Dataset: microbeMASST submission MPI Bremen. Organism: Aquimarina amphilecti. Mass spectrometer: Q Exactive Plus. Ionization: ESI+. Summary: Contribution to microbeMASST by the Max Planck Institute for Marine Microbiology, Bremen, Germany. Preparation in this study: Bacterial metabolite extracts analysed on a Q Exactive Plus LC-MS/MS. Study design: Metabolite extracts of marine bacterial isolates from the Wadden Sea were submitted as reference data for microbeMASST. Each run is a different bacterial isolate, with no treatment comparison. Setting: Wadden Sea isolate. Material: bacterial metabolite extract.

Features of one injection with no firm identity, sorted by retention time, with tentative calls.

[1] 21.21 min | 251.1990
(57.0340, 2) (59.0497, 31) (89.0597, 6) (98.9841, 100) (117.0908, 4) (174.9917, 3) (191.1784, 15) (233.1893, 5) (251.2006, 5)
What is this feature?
Likely formula C16H26O2 ([M+H]+, ion C16H27O2+). Some main peaks are unassigned, so the spectrum may be mixed.

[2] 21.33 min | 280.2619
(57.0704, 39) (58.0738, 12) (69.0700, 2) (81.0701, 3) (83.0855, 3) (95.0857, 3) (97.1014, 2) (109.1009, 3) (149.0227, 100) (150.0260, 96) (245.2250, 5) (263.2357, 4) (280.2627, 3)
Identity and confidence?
Ion formula probably C18H34NO+. Some main peaks are unassigned, so the spectrum may be mixed.

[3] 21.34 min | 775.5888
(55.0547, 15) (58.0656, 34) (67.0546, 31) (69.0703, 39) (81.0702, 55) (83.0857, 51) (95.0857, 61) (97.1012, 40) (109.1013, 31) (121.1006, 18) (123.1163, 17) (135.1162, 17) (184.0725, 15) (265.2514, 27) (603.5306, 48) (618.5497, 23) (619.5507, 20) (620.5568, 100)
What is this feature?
Small ions: 135.1162 C10H15+, 123.1163 C9H15+, 121.1006 C9H13+, 109.1013 C8H13+, 97.1012 C7H13+, 95.0857 C7H11+, 83.0857 C6H11+, 81.0702 C6H9+, 69.0703 C5H9+, 67.0546 C5H7+, 58.0656 C3H8N+, 55.0547 C4H7+. Formula: undetermined. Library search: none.

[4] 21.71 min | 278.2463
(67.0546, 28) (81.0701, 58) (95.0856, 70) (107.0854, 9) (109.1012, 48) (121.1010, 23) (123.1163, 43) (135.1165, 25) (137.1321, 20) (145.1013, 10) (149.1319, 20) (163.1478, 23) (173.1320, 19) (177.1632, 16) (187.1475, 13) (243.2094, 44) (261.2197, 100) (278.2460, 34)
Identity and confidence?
The ion is C18H32NO+.
Fragment ions: 278.2460: precursor; 243.2094: C18H27+ (loss of H2O + NH3); 177.1632: C13H21+; 163.1478: C12H19+; 149.1319: C11H17+; 145.1013: C11H13+; 137.1321: C10H17+; 135.1165: C10H15+; 123.1163: C9H15+; 121.1010: C9H13+; 109.1012: C8H13+; 107.0854: C8H11+; 95.0856: C7H11+; 81.0701: C6H9+; 67.0546: C5H7+

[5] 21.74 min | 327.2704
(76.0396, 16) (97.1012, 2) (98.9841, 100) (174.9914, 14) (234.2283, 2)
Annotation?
Ion formula probably C19H36NO3+. What was isolated is the M+1 isotope of that ion.

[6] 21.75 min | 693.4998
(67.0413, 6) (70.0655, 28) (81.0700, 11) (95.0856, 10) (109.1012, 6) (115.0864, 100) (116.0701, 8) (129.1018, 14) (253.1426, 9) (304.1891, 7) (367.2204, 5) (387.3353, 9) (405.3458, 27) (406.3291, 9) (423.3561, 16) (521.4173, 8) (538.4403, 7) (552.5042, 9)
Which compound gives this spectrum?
Small ions: 129.1018 C6H13N2O+, 116.0701 C5H10NO2+, 115.0864 C5H11N2O+, 109.1012 C8H13+, 95.0856 C7H11+, 81.0700 C6H9+, 70.0655 C4H8N+. Tentative formulas, best first: C39H69N2O8+, score 0.19. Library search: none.

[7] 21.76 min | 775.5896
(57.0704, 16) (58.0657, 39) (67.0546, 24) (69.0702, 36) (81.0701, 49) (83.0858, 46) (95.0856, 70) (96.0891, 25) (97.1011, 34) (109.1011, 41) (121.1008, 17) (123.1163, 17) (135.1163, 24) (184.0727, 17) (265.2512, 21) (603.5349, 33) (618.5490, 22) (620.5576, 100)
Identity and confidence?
Small ions: 135.1163 C10H15+, 123.1163 C9H15+, 121.1008 C9H13+, 109.1011 C8H13+, 97.1011 C7H13+, 95.0856 C7H11+, 83.0858 C6H11+, 81.0701 C6H9+, 69.0702 C5H9+, 67.0546 C5H7+, 58.0657 C3H8N+, 57.0704 C4H9+. Formula: undetermined. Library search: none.

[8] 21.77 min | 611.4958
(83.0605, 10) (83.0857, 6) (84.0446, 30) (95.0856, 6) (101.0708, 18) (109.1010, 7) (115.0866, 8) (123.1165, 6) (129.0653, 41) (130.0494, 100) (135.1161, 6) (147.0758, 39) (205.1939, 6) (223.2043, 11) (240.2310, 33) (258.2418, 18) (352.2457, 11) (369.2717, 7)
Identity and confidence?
Likely formula C35H66N2O6 ([M+H]+, ion C35H67N2O6+). Class: Carboxylic acids and derivatives.
Fragment ions: 258.2418: C15H32NO2+; 240.2310: C15H30NO+; 223.2043: C15H27O+; 205.1939: C15H25+; 147.0758: C5H11N2O3+; 135.1161: C10H15+; 130.0494: C5H8NO3+; 129.0653: C5H9N2O2+; 123.1165: C9H15+; 115.0866: C5H11N2O+; 109.1010: C8H13+; 101.0708: C4H9N2O+; 95.0856: C7H11+; 84.0446: C4H6NO+; 83.0857: C6H11+; 83.0605: C4H7N2+
Structure candidates for C35H66N2O6 [M+H]+, most likely first: CC(C)CCCCCCCCCCCC(=O)OC(CCCCCCCCCC(C)C)CC(=O)NC(CCC(N)=O)C(=O)O (in silico), p=0.08; CCCCCCCCCCCCCC(=O)OC(CCCCCCCCCCCCC)CC(=O)NC(CCC(N)=O)C(=O)O (in silico), p=0.03; none of these, p=0.89
